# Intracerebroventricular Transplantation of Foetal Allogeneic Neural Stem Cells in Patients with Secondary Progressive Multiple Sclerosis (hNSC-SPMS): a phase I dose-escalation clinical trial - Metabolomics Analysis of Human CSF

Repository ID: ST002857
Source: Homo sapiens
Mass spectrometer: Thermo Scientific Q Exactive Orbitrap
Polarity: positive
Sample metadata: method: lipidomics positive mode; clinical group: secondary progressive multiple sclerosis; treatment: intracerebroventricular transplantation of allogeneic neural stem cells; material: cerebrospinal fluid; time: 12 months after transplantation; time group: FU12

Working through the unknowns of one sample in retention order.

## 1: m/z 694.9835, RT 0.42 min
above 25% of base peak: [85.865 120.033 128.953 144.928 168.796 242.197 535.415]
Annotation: Reads as inorganic or metal-containing ion. A better scan would help confirm this. Confidence 0.77. The spectrum may be mixed.

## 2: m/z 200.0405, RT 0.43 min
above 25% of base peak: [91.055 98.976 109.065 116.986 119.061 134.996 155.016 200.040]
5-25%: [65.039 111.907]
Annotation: Unknown. The spectrum may be mixed.

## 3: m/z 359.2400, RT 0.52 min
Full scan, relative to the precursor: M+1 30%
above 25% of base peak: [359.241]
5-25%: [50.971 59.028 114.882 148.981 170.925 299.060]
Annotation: Composition C17H36NaO6+; not identified further. This ion alone may not settle the call.

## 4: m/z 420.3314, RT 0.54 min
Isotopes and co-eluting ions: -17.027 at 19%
above 25% of base peak: [171.138 [C10H19O2+]]
5-25%: [57.071 [C4H9+] 160.877 162.919 261.329 321.208]
Annotation: [M+NH4]+ of C22H42O6; a weak lead is Triethylene glycol bis(2-ethylhexanoate), CCCCC(CC)C(=O)OCCOCCOCCOC(=O)C(CC)CCCC or something close to it. Confidence 0.57.
Structure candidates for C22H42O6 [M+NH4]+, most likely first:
  Triethylene glycol bis(2-ethylhexanoate), CCCCC(CC)C(=O)OCCOCCOCCOC(=O)C(CC)CCCC (0.20)
  something else (0.80)

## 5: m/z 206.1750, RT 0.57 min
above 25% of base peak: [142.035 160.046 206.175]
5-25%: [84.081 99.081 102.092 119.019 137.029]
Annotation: Unknown. The spectrum may be mixed.

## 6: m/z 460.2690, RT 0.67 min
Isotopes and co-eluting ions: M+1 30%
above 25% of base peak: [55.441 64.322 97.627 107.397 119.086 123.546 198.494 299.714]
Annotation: Best ion formula, uncertain: C26H38NO6+. A better scan would help confirm this. Some main peaks are unassigned, so the spectrum may be mixed.

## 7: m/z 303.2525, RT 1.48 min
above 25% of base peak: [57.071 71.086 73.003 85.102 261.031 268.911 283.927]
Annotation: Best ion formula, uncertain: C17H35O4+. Some main peaks are unassigned, so the spectrum may be mixed. The spectrum may be mixed.

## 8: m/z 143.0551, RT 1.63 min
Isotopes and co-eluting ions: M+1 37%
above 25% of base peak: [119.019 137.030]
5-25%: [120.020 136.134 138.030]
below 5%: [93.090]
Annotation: Reads as magnesium adduct ion (MgC5H11O3+). Confidence 0.75.

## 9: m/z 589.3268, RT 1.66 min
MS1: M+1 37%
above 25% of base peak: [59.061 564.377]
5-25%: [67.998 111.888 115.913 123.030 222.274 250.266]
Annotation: Formula candidates: C35H45N2O6+ (score 0.10, explains 45%).

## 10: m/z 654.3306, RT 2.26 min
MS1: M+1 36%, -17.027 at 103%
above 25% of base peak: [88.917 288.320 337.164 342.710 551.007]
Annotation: Best ion formula, uncertain: C33H54NO8P2+. A better scan would help confirm this. Some main peaks are unassigned, so the spectrum may be mixed.

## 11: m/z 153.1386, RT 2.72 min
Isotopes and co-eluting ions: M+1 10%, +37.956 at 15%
above 25% of base peak: [153.139 [C9H17N2+ (precursor)]]
below 5%: [83.061 [C4H7N2+ loss of C5H10] 98.979 107.934 124.100 144.915 147.122]
Annotation: Best ion formula, uncertain: C9H17N2+. Confidence 0.88.

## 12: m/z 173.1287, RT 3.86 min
above 25% of base peak: [155.118 [C8H15N2O+ loss of H2O] 173.128 [C8H17N2O2+ (precursor)]]
5-25%: [76.077 [C3H10NO+ loss of C5H7NO] 84.093 85.106 107.885 112.113 [C7H14N+ loss of CH3NO2] 130.122 [C7H16NO+ loss of HNCO]]
Annotation: Best ion formula, uncertain: C8H17N2O2+. The call may need more than this one scan. Confidence 0.83. The spectrum may be mixed.

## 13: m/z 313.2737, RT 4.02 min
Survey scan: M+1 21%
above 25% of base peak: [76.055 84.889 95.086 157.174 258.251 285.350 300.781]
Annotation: Best ion formula, uncertain: C19H37O3+. Some main peaks are unassigned, so the spectrum may be mixed.

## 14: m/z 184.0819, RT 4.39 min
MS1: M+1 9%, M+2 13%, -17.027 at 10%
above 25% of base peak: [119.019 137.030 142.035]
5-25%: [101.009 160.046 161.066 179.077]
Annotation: Reads as magnesium adduct ion (MgC7H14NO3+). Confidence 0.67.

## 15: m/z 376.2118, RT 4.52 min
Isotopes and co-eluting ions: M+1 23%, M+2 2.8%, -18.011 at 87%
above 25% of base peak: [135.081 [C9H11O+] 191.107 [C12H15O2+ (piece *C(C)(C)c1ccc(OCC2CO2)cc1)] 209.117 [C12H17O3+ (piece *C(C)(C)c1ccc(OCC(O)CO)cc1)]]
5-25%: [161.096 [C11H13O+]]
below 5%: [175.950 212.188]
Annotation: Likely Bisphenol A (2,3-dihydroxypropyl) glycidyl ether, CC(C)(c1ccc(OCC(O)CO)cc1)c1ccc(OCC2CO2)cc1 (C21H26O5, [M+NH4]+). Class: Benzene and substituted derivatives. Confidence 0.88.
Structure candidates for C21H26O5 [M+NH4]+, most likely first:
  Bisphenol A (2,3-dihydroxypropyl) glycidyl ether, CC(C)(c1ccc(OCC(O)CO)cc1)c1ccc(OCC2CO2)cc1 (0.88)
  something else (0.12)
